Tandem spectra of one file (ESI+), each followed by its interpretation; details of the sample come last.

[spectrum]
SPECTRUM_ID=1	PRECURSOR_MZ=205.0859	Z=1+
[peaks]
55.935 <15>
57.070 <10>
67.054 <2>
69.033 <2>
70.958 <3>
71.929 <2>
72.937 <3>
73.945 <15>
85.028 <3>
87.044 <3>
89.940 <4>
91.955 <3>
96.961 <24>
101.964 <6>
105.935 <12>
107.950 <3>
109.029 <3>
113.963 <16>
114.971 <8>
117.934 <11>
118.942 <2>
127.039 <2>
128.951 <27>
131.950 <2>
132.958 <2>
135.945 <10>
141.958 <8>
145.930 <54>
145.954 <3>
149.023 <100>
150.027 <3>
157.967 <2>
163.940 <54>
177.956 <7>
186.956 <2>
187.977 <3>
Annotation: By mass alone: 57.070 C4H9+. Eluted at 1.6 min.

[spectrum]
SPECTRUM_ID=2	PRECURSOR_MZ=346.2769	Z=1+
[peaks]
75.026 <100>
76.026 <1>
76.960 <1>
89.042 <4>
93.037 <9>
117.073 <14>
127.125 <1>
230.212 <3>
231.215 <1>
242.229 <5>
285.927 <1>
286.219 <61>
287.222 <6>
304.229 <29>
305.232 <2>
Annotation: Unassigned. Eluted at 1.6 min.

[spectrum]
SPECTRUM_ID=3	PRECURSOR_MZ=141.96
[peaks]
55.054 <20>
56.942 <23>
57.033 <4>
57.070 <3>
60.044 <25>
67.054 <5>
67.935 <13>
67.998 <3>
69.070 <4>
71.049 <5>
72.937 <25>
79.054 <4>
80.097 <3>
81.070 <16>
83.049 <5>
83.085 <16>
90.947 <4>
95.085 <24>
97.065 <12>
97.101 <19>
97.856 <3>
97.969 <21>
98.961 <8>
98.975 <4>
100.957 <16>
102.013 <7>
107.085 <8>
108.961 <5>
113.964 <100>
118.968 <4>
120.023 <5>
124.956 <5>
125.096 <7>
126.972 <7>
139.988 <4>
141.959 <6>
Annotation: Reads as iron adduct ion (FeC3H4NO2+). A better scan would help confirm this. Estimated probability 0.95. Eluted at 1.6 min.

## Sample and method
The study covers: Bacteria, Fungi
Mass spectrometer: Q Exactive Plus
Method: reverse phase LC-MS/MS, Q Exactive Plus
Extract: ethanol swab extract
Material: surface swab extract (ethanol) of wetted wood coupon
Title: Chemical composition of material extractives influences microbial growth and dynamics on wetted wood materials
